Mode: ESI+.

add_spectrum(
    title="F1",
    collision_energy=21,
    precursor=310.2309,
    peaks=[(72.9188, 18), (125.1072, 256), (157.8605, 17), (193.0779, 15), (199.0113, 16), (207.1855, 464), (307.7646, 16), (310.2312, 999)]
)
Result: [M+H]+ of C17H31N3S; best candidate, uncertain: N,N'-dicyclohexylthiomorpholine-4-carboximidamide, C1CCC(N=C(NC2CCCCC2)N2CCSCC2)CC1. A better scan would help confirm this. (p = 0.52). Elutes at 11.7 min.
Assigned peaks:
125.1072: C7H13N2+
207.1855: C13H23N2+
310.2312: C17H32N3S+ (precursor)
Candidates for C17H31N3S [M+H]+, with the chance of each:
N,N'-dicyclohexylthiomorpholine-4-carboximidamide, C1CCC(N=C(NC2CCCCC2)N2CCSCC2)CC1: 0.52
something else: 0.48

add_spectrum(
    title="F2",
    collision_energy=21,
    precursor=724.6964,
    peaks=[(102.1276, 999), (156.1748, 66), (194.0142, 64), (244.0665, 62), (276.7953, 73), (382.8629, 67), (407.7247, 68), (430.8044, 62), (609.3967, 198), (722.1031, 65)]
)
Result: Candidate ion formulas, none certain: C49H90NO2+ (36% of fragment height). Elutes at 11.8 min.

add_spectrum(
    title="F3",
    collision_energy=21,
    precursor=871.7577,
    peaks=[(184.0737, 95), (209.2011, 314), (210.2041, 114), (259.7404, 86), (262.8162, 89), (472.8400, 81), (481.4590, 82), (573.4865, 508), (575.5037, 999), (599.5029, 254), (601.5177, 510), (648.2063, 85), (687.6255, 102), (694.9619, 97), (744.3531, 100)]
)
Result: Ion formula probably C55H100NO6+. Elutes at 11.6 min.

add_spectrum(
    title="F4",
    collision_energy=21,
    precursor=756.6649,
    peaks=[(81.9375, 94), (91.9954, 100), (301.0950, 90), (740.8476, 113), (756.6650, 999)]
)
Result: Reads as siloxane background ion. A better scan would help confirm this. (p = 0.93). Elutes at 11.7 min.

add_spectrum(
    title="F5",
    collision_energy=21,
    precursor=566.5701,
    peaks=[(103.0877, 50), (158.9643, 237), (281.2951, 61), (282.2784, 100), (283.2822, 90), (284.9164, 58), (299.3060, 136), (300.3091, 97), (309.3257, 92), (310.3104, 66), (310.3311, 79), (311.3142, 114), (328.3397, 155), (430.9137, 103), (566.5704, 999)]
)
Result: Ion formula C36H73N2O2+; adduct and structure open. The selected precursor is its M+1 isotope peak. The spectrum may be mixed. Elutes at 11.5 min.

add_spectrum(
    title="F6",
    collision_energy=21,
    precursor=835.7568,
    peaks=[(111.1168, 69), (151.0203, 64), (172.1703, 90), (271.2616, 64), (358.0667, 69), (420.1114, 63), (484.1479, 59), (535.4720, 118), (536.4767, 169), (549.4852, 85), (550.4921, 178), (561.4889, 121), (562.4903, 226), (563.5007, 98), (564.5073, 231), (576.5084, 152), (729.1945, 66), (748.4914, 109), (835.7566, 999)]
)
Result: Ion formula C52H100NO6+; adduct and structure open. The selected precursor is its M+1 isotope peak. Elutes at 11.7 min.

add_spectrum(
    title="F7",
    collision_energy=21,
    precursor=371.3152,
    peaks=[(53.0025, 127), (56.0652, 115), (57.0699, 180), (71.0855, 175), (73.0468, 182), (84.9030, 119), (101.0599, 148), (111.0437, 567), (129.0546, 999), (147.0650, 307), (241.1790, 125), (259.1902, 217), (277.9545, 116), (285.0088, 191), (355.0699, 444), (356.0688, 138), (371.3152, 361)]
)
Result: [M+H]+ of C22H42O4, probably Di(2-ethylhexyl) adipate, CCCCC(CC)COC(=O)CCCCC(=O)OCC(CC)CCCC. Class: Fatty Acyls. (p = 0.89). Elutes at 11.9 min.
Assigned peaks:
53.0025: C3HO+
57.0699: C4H9+ (piece *CCCC)
71.0855: C5H11+
101.0599: C5H9O2+
111.0437: C6H7O2+
129.0546: C6H9O3+
147.0650: C6H11O4+
241.1790: C14H25O3+ (piece *C(=O)CCCCC(=O)OCC(CC)CCCC)
259.1902: C14H27O4+ (piece *OC(=O)CCCCC(=O)OCC(CC)CCCC)
371.3152: C22H43O4+ (precursor)
Candidates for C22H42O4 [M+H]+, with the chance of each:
Di(2-ethylhexyl) adipate, CCCCC(CC)COC(=O)CCCCC(=O)OCC(CC)CCCC: 0.89
Dioctyl adipate, CCCCCCCCOC(=O)CCCCC(=O)OCCCCCCCC: 0.03
something else: 0.08

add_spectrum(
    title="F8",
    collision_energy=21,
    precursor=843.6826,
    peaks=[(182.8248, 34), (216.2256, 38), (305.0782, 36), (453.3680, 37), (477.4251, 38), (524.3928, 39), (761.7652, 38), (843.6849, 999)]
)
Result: Ion formula C51H96KO6+; adduct and structure open. This ion alone may not settle the call. Elutes at 11.8 min.

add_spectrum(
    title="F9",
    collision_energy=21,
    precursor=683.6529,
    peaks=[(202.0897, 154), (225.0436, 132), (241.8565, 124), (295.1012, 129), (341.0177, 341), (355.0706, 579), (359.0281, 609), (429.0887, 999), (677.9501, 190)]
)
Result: Reads as siloxane background ion. (p = 0.95). Elutes at 11.8 min.

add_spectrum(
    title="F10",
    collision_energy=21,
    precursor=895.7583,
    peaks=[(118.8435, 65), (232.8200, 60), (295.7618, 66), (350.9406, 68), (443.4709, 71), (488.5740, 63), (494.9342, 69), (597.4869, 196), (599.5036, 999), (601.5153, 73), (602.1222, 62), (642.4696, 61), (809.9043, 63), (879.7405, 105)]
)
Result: Ion formula probably C57H100NO6+. Elutes at 11.5 min.

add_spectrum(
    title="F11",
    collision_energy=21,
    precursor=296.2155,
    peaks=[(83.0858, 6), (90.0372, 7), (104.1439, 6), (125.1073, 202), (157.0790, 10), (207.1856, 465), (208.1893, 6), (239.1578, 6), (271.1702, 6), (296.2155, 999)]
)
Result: Candidate ion formulas, none certain: C16H30N3S+ (87% of fragment height). Top candidate: [M+H]+ of C16H29N3S. Assuming C16H30N3S+: peaks explained: 207.1856 C13H23N2+, 125.1073 C7H13N2+. Elutes at 11.8 min.

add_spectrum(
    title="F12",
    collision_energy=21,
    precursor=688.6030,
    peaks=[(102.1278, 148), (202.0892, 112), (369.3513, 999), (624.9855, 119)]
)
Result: A weak lead: CE 20:5, C47H74O2, [M+NH4]+. (p = 0.68). Elutes at 11.5 min.
Assigned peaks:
369.3513: C27H45+

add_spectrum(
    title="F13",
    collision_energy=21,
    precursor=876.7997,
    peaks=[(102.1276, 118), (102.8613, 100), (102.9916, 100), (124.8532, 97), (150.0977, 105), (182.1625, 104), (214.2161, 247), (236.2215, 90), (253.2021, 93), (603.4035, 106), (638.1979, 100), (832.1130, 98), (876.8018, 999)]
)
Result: Ion formula C55H106NO6+; adduct and structure open. A better scan would help confirm this. Elutes at 11.7 min.

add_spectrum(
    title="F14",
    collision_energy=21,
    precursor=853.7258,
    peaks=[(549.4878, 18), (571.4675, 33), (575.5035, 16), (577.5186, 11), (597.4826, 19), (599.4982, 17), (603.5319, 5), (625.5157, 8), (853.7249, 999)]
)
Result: Ion formula C53H98NaO6+; adduct and structure open. Elutes at 11.9 min.

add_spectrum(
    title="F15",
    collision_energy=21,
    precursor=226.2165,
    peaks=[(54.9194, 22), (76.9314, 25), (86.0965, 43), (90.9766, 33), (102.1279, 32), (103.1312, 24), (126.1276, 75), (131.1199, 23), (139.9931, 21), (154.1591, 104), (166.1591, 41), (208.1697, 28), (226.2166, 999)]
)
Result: Ion formula probably C14H28NO+. (p = 0.85). Elutes at 11.5 min.
Assigned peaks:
86.0965: C5H12N+
102.1279: C6H16N+
126.1276: C8H16N+
154.1591: C10H20N+ loss of C4H8O
166.1591: C11H20N+ loss of C3H8O
226.2166: C14H28NO+ (precursor)

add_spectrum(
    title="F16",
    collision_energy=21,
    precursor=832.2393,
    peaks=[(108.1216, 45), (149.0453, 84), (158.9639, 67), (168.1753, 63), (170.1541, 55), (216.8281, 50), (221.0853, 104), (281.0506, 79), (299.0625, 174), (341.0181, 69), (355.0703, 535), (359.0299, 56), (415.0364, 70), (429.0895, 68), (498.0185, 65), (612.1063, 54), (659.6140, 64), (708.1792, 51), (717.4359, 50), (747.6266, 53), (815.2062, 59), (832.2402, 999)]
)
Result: Unassigned. Elutes at 11.7 min.

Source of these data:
Organism or sample type: Homo sapiens; human cytomegalovirus
MS platform: Thermo Orbitrap Exploris 240
Sample metadata: time: 72 hours post infection; strain: primary human foreskin fibroblasts (HFF); method: positive mode, reversed phase C18; dose: 100 ug/mL; treatment: HCMV infection with phosphonoacetic acid; material: cultured primary fibroblast cells
Project: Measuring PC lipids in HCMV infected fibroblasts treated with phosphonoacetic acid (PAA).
